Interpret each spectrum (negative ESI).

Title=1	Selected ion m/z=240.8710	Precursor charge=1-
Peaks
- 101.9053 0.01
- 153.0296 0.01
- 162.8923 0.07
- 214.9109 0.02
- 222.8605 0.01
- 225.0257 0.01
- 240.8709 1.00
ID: Likely inorganic or metal-containing ion. This scan alone may not settle the call. tR 697 s. Energy setting: 35.

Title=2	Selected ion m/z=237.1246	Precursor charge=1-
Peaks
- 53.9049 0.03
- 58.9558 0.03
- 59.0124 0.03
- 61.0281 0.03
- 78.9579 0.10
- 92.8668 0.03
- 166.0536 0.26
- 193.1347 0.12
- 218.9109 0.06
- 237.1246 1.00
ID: Tentative composition C12H17N2O3-. This scan alone may not settle the call. The spectrum may be mixed. tR 708 s. Energy setting: 35.

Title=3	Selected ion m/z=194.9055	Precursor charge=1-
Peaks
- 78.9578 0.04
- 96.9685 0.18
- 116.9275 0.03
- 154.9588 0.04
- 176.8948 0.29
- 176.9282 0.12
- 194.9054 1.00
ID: Likely inorganic or metal-containing ion. tR 708 s. Energy setting: 35.

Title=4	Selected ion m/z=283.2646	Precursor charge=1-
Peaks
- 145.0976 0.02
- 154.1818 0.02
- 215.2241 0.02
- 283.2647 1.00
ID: Composition C18H35O2-; not identified further. tR 719 s. Energy setting: 35.

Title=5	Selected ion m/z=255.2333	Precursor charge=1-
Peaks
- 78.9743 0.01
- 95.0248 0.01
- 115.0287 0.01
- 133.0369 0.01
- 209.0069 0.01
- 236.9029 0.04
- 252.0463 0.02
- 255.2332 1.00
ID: Tentative composition C16H31O2-. tR 725 s. Energy setting: 35.

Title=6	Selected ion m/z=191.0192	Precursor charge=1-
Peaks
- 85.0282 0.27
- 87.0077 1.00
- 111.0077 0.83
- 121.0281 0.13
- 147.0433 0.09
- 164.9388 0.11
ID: Composition C6H7O7-; not identified further. This scan alone may not settle the call. tR 726 s. Energy setting: 35.

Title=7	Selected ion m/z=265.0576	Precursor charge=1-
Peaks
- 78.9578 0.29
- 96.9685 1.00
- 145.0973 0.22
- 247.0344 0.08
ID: Likely inorganic or metal-containing ion. tR 729 s. Energy setting: 35.

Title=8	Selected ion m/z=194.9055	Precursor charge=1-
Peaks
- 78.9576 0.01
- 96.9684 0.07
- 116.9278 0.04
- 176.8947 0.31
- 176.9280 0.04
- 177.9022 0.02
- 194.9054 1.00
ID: Likely inorganic or metal-containing ion. tR 732 s. Energy setting: 35.

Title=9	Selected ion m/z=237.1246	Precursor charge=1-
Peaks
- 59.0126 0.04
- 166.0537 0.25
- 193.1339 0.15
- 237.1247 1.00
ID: Tentative composition C12H17N2O3-. This scan alone may not settle the call. tR 732 s. Energy setting: 35.

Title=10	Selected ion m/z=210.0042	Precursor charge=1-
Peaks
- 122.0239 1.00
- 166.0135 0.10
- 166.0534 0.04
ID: Ion C8H4NO6-, likely [M-H]- of C8H5NO6; structure open. tR 736 s. Energy setting: 35.

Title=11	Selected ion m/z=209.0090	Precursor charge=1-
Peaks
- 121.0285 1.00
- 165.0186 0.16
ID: Tentative composition C9H5O6-. This scan alone may not settle the call. tR 742 s. Energy setting: 35.

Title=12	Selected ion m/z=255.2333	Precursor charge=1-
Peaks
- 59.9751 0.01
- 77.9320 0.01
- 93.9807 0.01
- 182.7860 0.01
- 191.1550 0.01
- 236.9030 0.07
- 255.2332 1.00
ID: Tentative composition C16H31O2-. tR 749 s. Energy setting: 35.

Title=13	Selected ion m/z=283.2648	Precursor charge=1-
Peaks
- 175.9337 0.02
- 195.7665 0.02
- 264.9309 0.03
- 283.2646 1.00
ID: Tentative composition C18H35O2-. tR 752 s. Energy setting: 35.

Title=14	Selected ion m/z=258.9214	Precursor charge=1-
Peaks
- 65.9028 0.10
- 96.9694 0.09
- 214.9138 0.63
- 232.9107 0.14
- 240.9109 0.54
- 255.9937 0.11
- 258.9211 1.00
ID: Likely inorganic or metal-containing ion. tR 752 s. Energy setting: 35.

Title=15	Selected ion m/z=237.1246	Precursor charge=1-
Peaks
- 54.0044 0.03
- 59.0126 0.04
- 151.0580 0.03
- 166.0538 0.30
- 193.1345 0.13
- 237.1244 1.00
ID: Tentative composition C12H17N2O3-. This scan alone may not settle the call. tR 755 s. Energy setting: 35.

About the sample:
Organism or sample type: Mus musculus
Acquired on: Thermo Q Exactive Orbitrap
Genotype: Akita diabetic dam
Treatment: 13C-glucose infusion of dam for 3 hours
Time: embryonic day 10
Material: fetal heart
Health: diabetic pregnancy (hyperglycemic)
Dataset: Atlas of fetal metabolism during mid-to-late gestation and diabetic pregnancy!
